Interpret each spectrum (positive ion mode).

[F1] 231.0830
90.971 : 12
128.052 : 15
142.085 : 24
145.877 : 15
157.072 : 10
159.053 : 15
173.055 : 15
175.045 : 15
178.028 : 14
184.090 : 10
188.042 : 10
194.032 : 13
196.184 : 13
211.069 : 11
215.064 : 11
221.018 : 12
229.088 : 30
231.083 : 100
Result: Small ions: 173.055 C6H9N2O4+. Retention time: 0.4 min.

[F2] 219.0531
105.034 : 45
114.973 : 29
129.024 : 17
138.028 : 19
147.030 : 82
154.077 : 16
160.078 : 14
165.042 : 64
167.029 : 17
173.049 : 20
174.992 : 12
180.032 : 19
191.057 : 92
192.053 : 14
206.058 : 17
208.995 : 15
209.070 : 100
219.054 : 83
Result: Mass differences fit CO to 191.057. Retention time: 1.3 min.

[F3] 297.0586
105.032 : 100 (C7H5O+)
106.039 : 8
135.081 : 5 (C9H11O+)
158.927 : 5
167.073 : 5
176.994 : 10
177.023 : 6
179.074 : 5
181.002 : 8
196.994 : 6
234.075 : 7
246.118 : 7
255.064 : 12
257.196 : 9
264.066 : 17
273.068 : 6
279.053 : 12
297.060 : 32 (C13H13O8+ precursor)
Result: Ion formula probably C13H13O8+. This scan alone may not settle the call. Retention time: 1.5 min.

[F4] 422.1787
87.044 : 5 (C4H7O2+)
134.060 : 7 (C8H8NO+)
174.066 : 8
188.070 : 26 (C11H10NO2+)
201.076 : 7 (C9H13O5+)
203.074 : 7
210.024 : 5 (C5H8NO8+)
211.092 : 6
212.068 : 13
242.118 : 42 (C15H16NO2+)
243.118 : 13 (C19H15+)
249.111 : 35 (C14H17O4+)
260.125 : 37
261.130 : 7
267.123 : 7 (C14H19O5+)
300.082 : 5
406.126 : 7
422.181 : 100 (C21H28NO8+ precursor)
Result: C21H28NO8+; most likely C21H27NO8 as [M+H]+. No structure assigned. This scan alone may not settle the call. Retention time: 2.3 min.
Structure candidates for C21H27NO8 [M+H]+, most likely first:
COc1c2c(nc3ccccc13)OC(C)(C)C(OC1OC(CO)C(O)C(O)C1O)C2 (in silico) 0.10
something else 0.90

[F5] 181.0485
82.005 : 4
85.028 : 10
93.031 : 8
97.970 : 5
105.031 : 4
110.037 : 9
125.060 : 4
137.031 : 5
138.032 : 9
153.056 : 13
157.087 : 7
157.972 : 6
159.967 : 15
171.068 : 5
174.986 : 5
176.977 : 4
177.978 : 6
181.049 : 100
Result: Ion formula probably C9H9O4+. This scan alone may not settle the call. Retention time: 2.4 min.

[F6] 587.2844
86.094 : 8
120.079 : 42
146.057 : 7
188.142 : 29 (C13H18N+)
232.155 : 10 (C11H22NO4+)
233.165 : 6 (C14H21N2O+)
259.141 : 9 (C10H19N4O4+)
277.131 : 7
293.131 : 6
309.122 : 9 (C18H17N2O3+)
329.150 : 7
409.079 : 6
417.180 : 14
474.198 : 9 (C27H28N3O5+)
502.194 : 45 (C28H28N3O6+ (C5H11N lost))
503.200 : 13
570.258 : 10 (C33H36N3O6+ (NH3 lost))
587.287 : 100 (C33H39N4O6+ precursor)
Result: C33H39N4O6+; most likely C33H38N4O6 as [M+H]+. No structure assigned. Likely class: Carboxylic acids and derivatives. Retention time: 3.0 min.

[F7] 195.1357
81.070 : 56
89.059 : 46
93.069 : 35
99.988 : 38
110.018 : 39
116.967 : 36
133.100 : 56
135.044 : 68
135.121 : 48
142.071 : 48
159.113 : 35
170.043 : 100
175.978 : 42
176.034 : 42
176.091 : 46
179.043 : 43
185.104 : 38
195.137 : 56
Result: Small ions: 89.059 C4H9O2+. Often a marker: 89.059 (polyethylene glycol unit); isomers are possible. Retention time: 4.5 min.

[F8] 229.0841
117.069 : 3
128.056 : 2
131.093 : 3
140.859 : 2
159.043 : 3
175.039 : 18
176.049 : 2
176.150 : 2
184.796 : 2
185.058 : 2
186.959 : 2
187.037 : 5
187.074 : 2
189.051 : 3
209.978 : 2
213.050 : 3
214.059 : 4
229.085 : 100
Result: The ion is C14H13O3+. This scan alone may not settle the call. Retention time: 4.7 min.

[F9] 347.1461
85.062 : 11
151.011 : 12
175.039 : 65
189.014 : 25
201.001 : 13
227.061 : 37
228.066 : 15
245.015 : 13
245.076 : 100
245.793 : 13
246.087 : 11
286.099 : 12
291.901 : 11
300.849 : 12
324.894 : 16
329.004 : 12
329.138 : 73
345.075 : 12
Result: Ion formula probably C17H24NaO6+. Much of the strong signal is not assigned to this ion. Retention time: 5.9 min.

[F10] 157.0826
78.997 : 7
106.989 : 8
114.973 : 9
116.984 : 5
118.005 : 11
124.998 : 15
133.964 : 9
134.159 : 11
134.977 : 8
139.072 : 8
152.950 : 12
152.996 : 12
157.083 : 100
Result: Ion formula probably C6H14NaO3+. This spectrum alone may not be enough to confirm it. Retention time: 6.1 min.

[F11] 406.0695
153.069 : 5
188.038 : 15
190.041 : 7
223.006 : 5
251.000 : 100
252.006 : 11
252.955 : 7
252.999 : 49
253.996 : 5
291.033 : 4
323.043 : 5
323.167 : 6
337.037 : 9 (C17H15Cl2O3+ (C2H3N3 lost))
361.069 : 6
375.909 : 4
380.872 : 5
390.850 : 5
406.070 : 66 (C19H18Cl2N3O3+ precursor)
Result: [M+H]+ of C19H17Cl2N3O3, probably Difenoconazole, CC1COC(Cn2cncn2)(c2ccc(Oc3ccc(Cl)cc3)cc2Cl)O1. Likely class: Benzene and substituted derivatives. Retention time: 6.9 min.
Structure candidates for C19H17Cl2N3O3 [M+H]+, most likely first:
Difenoconazole, CC1COC(Cn2cncn2)(c2ccc(Oc3ccc(Cl)cc3)cc2Cl)O1 0.86
something else 0.14

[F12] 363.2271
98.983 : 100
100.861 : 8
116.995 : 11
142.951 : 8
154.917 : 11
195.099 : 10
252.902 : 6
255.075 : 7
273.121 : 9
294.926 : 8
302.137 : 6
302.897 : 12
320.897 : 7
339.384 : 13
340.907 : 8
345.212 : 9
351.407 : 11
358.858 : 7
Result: Ion formula probably C16H37NaO5P+. Another ion of the same compound would help confirm this. Retention time: 7.8 min.

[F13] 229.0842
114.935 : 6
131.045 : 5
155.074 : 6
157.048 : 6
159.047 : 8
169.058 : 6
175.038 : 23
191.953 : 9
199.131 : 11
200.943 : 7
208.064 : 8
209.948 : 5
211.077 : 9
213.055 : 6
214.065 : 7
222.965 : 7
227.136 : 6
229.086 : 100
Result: The ion is C14H13O3+. This scan alone may not settle the call. Retention time: 8.1 min.

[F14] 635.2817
300.861 : 3
445.202 : 3
446.203 : 3
449.298 : 3
473.203 : 6
475.212 : 4
501.232 : 3 (C32H29N4O2+)
503.250 : 3 (C30H35N2O5+)
534.265 : 3 (C35H36NO4+)
537.501 : 4
547.229 : 3 (C33H31N4O4+ (C4H8O2 lost))
547.425 : 4
575.280 : 10
576.280 : 7 (C36H38N3O4+ (CHNO2 lost))
580.262 : 4
587.806 : 3
607.293 : 4 (C36H39N4O5+ (CO lost))
635.284 : 100 (C37H39N4O6+ precursor)
Result: C37H39N4O6+; most likely C37H38N4O6 as [M+H]+. No structure assigned. This scan alone may not settle the call. Retention time: 10.5 min.

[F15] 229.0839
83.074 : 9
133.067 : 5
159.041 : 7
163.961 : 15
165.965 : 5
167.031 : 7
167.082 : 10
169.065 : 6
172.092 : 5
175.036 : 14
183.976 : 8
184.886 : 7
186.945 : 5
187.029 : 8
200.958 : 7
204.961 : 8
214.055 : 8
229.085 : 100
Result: The ion is C14H13O3+. This scan alone may not settle the call. Retention time: 11.5 min.

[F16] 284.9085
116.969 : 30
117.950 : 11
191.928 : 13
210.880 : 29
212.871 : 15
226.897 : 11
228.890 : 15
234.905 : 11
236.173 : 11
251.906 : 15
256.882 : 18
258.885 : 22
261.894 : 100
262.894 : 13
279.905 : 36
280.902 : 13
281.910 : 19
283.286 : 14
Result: Reads as inorganic or metal-containing ion. This scan alone may not settle the call. Retention time: 11.7 min.

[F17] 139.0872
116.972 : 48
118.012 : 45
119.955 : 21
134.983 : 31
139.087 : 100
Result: Ion formula probably C7H11N2O+. This scan alone may not settle the call. Retention time: 12.7 min.

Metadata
Species: Citrus sinensis
Mass spectrometer: maXis 4G
Preparation in this study: Ethanol extraction of leaf, budwood and root tissue; LC-MS/MS on a Bruker maXis 4G qTOF; ethanol blanks run on plates.
Sample: genotype: rootstock Cleopatra Mandarin; strain: Temple scion; extract: ethanol; material: Budwood; setting: orchard grove; disease rating: 3
Study: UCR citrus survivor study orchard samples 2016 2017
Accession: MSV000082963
